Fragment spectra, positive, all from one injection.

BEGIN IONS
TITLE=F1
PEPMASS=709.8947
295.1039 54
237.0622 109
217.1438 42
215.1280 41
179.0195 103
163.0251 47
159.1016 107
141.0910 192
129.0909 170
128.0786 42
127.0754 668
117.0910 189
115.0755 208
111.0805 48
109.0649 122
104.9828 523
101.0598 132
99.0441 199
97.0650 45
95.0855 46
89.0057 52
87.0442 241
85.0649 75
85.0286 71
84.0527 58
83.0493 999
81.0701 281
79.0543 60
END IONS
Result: Small ions: 159.1016 C8H15O3+, 141.0910 C8H13O2+, 129.0909 C7H13O2+, 127.0754 C7H11O2+, 117.0910 C6H13O2+, 115.0755 C6H11O2+, 109.0649 C7H9O+, 101.0598 C5H9O2+, 99.0441 C5H7O2+, 87.0442 C4H7O2+, 85.0649 C5H9O+, 85.0286 C4H5O2+, 83.0493 C5H7O+, 81.0701 C6H9+, 79.0543 C6H7+. Elutes at 9.9 min.

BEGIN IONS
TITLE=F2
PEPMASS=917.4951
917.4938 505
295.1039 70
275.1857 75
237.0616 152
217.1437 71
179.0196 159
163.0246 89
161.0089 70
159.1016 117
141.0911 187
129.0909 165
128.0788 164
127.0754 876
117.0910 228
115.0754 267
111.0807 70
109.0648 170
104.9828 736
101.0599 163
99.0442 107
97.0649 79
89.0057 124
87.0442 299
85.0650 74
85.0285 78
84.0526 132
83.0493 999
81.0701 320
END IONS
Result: Small ions: 159.1016 C8H15O3+, 141.0911 C8H13O2+, 129.0909 C7H13O2+, 127.0754 C7H11O2+, 117.0910 C6H13O2+, 115.0754 C6H11O2+, 111.0807 C7H11O+, 109.0648 C7H9O+, 101.0599 C5H9O2+, 99.0442 C5H7O2+, 97.0649 C6H9O+, 87.0442 C4H7O2+, 85.0650 C5H9O+, 85.0285 C4H5O2+, 83.0493 C5H7O+, 81.0701 C6H9+. Elutes at 9.9 min.

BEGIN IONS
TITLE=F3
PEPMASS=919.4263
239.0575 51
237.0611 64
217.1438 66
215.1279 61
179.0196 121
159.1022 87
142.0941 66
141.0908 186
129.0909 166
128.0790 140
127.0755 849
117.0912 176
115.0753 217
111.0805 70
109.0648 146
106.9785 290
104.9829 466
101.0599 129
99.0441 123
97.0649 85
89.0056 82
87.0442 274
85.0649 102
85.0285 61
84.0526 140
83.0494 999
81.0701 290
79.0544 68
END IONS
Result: Small ions: 159.1022 C8H15O3+, 141.0908 C8H13O2+, 129.0909 C7H13O2+, 127.0755 C7H11O2+, 117.0912 C6H13O2+, 115.0753 C6H11O2+, 111.0805 C7H11O+, 109.0648 C7H9O+, 101.0599 C5H9O2+, 99.0441 C5H7O2+, 97.0649 C6H9O+, 87.0442 C4H7O2+, 85.0649 C5H9O+, 85.0285 C4H5O2+, 83.0494 C5H7O+, 81.0701 C6H9+, 79.0544 C6H7+. Elutes at 9.9 min.

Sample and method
Source given for the study: environmental samples
Mass spectrometer: Q Exactive
Preparation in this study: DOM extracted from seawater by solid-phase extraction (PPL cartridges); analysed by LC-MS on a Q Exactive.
Sample: method: Q Exactive LC-MS; material: coral reef seawater dissolved organic matter; setting: coral reef; extract: solid-phase extraction (PPL)
Dataset: DOM - Curacao Coral Reef
Accession: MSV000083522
